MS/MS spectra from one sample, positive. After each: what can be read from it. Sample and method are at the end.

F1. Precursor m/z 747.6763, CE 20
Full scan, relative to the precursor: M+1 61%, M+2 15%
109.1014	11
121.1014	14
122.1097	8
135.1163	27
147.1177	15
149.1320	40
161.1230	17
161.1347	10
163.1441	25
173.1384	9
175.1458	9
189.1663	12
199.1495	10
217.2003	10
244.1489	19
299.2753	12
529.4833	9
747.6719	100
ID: Fragments with one fitting formula: 173.1384 C7H17N4O+, 147.1177 C11H15+, 109.1014 C8H13+. Observed at 9.5 min.

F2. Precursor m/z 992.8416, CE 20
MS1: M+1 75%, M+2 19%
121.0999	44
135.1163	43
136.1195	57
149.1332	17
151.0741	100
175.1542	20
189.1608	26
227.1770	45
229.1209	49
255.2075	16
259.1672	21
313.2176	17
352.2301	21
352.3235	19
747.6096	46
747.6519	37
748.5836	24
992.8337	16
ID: Unknown. Observed at 9.5 min.

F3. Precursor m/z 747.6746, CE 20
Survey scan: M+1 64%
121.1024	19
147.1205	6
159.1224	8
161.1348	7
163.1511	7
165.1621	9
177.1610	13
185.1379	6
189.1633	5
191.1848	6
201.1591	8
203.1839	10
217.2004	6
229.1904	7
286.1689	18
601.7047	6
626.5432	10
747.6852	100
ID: No annotation. Observed at 9.5 min.

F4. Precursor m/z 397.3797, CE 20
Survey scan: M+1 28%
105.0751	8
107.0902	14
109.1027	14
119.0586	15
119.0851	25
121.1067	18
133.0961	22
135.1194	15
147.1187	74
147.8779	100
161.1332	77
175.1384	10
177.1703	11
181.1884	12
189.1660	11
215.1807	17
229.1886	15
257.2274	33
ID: Composition C29H49+; not identified further. Possibly formed in the source. Some main peaks are unassigned, so the spectrum may be mixed. Observed at 9.5 min.

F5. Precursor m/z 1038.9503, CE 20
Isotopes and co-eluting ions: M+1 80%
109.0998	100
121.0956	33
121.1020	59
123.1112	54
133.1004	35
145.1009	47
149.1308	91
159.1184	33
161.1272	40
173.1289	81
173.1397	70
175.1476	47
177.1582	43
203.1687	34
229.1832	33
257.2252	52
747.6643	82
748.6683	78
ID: Fragments with one fitting formula: 145.1009 C11H13+. Observed at 9.5 min.

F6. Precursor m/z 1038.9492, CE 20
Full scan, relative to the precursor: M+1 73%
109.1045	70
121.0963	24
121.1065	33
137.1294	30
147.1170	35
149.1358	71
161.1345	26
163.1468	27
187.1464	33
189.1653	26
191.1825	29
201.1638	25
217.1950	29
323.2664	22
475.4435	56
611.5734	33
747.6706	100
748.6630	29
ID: Fragments with one fitting formula: 147.1170 C11H15+. Observed at 9.5 min.

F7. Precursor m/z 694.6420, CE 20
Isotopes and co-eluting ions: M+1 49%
105.0713	4
109.1019	3
110.1021	3
119.0817	5
135.1181	5
147.1191	17
149.1224	3
161.1296	4
162.1249	6
175.1451	7
189.1610	4
203.1864	6
205.1870	3
215.1800	6	C16H23+
229.1954	6	C17H25+
261.2515	6
397.3808	100	C29H49+
398.3887	16	C29H50+•
ID: [M+NH4]+ of C47H80O2; probably SE 29:1/18:2, CCCCCC=CC=CCCCCCCCCC(=O)OC1CCC2(C)C(=CCC3C2CCC2(C)C(C(C)CCC(CC)C(C)C)CCC32)C1 or a near isomer. Likely class: Steroids and steroid derivatives. Observed at 9.5 min.
Possible structures for C47H80O2 [M+NH4]+ (probability): SE 29:1/18:2, CCCCCC=CCC=CCCCCCCCC(=O)OC1CCC2(C)C(=CCC3C2CCC2(C)C(C(C)CCC(CC)C(C)C)CCC32)C1 26%; CCCCCCC=CC=CCCCCCCCC(=O)OC1CCC2(C)C(=CCC3C2CCC2(C)C(C(C)CCC(CC)C(C)C)CCC32)C1 7%; CCCCCCCCCC=CCCCCCCCC(=O)OC1CCC2(C)C(=CCC3C2CCC2(C)C(C(C)C=CC(C)C(C)C)CCC32)C1 6%; CC=C(CCC(C)C1CCC2C3CC=C4CC(OC(=O)CCCCCCCC=CCCCCCCCC)CCC4(C)C3CCC12C)C(C)C 5%; something else 56%

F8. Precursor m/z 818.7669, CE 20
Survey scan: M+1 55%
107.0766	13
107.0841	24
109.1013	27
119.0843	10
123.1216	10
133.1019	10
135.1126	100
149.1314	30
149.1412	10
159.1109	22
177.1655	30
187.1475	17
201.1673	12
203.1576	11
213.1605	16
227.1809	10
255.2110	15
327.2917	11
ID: Fragments with one fitting formula: 109.1013 C8H13+. Observed at 9.5 min.

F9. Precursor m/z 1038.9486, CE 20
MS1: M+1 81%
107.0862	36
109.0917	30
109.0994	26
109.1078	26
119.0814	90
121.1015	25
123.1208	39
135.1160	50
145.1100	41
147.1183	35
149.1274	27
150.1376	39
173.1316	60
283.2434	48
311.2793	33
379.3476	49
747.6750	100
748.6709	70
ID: Fragments with one fitting formula: 107.0862 C8H11+. Observed at 9.5 min.

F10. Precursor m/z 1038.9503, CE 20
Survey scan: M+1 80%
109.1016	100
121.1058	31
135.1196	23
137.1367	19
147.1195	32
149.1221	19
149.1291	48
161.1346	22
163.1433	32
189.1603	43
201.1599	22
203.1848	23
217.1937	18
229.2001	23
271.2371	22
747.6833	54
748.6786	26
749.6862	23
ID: Fragments with one fitting formula: 163.1433 C7H19N2O2+, 109.1016 C8H13+. Observed at 9.5 min.

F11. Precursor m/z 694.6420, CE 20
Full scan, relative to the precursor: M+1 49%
109.1013	4	C8H13+
111.1160	3
123.1175	4
135.1104	13
147.1174	5	C11H15+
149.1282	3
150.1291	4
161.1273	4
165.1648	4	C12H21+
175.1460	11
178.1756	3
203.1806	6	C15H23+
208.2018	4
216.1767	17
243.2046	3
248.2521	5
397.3805	100	C29H49+
398.3839	20
ID: [M+NH4]+ of C47H80O2; probably SE 29:1/18:2, CCCCCC=CCC=CCCCCCCCC(=O)OC1CCC2(C)C(=CCC3C2CCC2(C)C(C(C)CCC(CC)C(C)C)CCC32)C1 or a near isomer. Likely class: Steroids and steroid derivatives. Observed at 9.5 min.
Possible structures for C47H80O2 [M+NH4]+ (probability): CCCCCCC=CC=CCCCCCCCC(=O)OC1CCC2(C)C(=CCC3C2CCC2(C)C(C(C)CCC(CC)C(C)C)CCC32)C1 19%; SE 29:1/18:2, CCCCCC=CCC=CCCCCCCCC(=O)OC1CCC2(C)C(=CCC3C2CCC2(C)C(C(C)CCC(CC)C(C)C)CCC32)C1 16%; CCCCCCCCCC=CCCCCCCCC(=O)OC1CCC2(C)C(=CCC3C2CCC2(C)C(C(C)C=CC(C)C(C)C)CCC32)C1 11%; CCCCCCCCCC=CC=CCCCCCC(=O)OC1CCC2(C)C(=CCC3C2CCC2(C)C(C(C)CCC(C)C(C)C)CCC32)C1 7%; CC=C(CCC(C)C1CCC2C3CC=C4CC(OC(=O)CCCCCCCC=CCCCCCCCC)CCC4(C)C3CCC12C)C(C)C 7%; something else 40%

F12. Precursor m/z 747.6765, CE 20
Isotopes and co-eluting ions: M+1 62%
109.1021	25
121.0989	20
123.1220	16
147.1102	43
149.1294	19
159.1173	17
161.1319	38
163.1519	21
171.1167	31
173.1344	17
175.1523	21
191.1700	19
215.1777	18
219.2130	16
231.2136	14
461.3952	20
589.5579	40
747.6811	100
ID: Fragments with one fitting formula: 171.1167 C13H15+, 159.1173 C12H15+, 109.1021 C8H13+. Observed at 9.5 min.

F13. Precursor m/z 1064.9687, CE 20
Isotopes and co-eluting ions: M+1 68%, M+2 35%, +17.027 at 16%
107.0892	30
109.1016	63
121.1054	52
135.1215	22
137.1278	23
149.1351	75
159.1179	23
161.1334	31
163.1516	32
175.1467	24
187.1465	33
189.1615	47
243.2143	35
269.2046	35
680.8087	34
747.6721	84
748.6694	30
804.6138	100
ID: Fragments with one fitting formula: 161.1334 C12H17+, 159.1179 C12H15+, 109.1016 C8H13+. Observed at 9.5 min.

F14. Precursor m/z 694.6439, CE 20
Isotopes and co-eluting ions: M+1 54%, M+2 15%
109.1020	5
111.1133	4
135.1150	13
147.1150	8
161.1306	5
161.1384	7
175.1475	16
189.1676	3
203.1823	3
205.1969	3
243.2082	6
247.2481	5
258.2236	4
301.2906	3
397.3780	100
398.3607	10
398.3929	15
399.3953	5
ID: Composition C47H84NO2+; not identified further. This scan alone may not settle the call. Some main peaks are unassigned, so the spectrum may be mixed. Observed at 9.4 min.

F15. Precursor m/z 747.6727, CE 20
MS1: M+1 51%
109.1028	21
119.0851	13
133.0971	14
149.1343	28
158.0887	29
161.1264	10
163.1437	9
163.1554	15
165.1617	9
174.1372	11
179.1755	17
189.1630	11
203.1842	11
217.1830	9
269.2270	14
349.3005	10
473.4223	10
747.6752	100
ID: Fragments with one fitting formula: 163.1554 C6H19N4O+, 163.1437 C7H19N2O2+, 119.0851 C9H11+. Observed at 9.5 min.

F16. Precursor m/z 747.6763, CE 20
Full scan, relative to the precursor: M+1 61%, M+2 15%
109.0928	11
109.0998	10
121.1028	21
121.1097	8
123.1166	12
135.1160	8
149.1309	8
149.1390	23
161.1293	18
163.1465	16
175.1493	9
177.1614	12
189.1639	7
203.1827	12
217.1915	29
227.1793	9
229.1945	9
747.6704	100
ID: No annotation. Observed at 9.5 min.

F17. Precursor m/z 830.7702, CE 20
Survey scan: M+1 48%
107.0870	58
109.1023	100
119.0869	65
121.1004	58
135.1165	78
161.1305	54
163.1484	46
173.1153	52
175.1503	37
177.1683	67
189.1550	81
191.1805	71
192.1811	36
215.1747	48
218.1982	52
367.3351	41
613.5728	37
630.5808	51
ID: Fragments with one fitting formula: 163.1484 C12H19+, 109.1023 C8H13+. Observed at 9.5 min.

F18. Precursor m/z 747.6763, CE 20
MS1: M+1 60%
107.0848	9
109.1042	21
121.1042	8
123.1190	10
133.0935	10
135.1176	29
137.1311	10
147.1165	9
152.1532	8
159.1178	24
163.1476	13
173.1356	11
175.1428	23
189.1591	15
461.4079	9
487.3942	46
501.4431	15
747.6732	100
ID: Fragments with one fitting formula: 163.1476 C12H19+, 159.1178 C12H15+, 147.1165 C11H15+. Observed at 9.5 min.

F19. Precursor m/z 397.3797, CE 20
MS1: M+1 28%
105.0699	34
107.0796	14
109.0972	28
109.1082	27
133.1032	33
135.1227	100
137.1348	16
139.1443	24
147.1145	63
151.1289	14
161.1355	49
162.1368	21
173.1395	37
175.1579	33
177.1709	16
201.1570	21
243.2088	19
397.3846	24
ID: Ion formula probably C29H49+. Possibly formed in the source. Some main peaks are unassigned, so the spectrum may be mixed. Observed at 9.5 min.

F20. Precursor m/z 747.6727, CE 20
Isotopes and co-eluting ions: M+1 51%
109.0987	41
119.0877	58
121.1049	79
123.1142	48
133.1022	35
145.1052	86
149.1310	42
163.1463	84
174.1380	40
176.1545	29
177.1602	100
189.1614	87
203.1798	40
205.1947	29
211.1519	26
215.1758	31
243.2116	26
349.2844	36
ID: No annotation. Observed at 9.5 min.

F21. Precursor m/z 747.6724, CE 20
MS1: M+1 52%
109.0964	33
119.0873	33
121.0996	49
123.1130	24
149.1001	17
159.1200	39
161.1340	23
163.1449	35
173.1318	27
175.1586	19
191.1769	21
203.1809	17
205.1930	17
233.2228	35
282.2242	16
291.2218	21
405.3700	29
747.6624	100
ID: Unassigned. Observed at 9.5 min.

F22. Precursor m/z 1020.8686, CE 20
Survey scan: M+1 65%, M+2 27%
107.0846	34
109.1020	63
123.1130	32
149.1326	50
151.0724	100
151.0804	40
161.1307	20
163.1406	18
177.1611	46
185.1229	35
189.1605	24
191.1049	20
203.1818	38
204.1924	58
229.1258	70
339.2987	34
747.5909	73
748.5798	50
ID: Fragments with one fitting formula: 109.1020 C8H13+. Observed at 9.6 min.

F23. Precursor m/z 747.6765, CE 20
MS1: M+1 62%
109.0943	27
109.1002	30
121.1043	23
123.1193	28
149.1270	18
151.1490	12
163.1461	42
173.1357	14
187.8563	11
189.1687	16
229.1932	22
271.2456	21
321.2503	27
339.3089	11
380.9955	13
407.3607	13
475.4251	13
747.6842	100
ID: Fragments with one fitting formula: 151.1490 C11H19+. Observed at 9.5 min.

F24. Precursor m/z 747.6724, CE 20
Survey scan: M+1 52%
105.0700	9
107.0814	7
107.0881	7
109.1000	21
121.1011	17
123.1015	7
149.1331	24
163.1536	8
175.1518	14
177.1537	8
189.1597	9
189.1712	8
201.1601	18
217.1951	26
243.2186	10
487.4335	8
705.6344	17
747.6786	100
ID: Fragments with one fitting formula: 105.0700 C8H9+. Observed at 9.5 min.

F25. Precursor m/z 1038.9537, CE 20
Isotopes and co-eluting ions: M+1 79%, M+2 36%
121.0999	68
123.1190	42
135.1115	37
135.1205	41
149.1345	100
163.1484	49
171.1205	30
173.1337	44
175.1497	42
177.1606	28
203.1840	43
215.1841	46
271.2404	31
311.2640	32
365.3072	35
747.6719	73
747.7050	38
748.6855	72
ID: Fragments with one fitting formula: 173.1337 C13H17+, 163.1484 C12H19+. Observed at 9.4 min.

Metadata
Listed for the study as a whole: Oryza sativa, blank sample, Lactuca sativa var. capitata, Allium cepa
Instrument: Waters Xevo G2 Q-Tof
This injection: tissue: leaf; organism: Laurus nobilis
Dataset: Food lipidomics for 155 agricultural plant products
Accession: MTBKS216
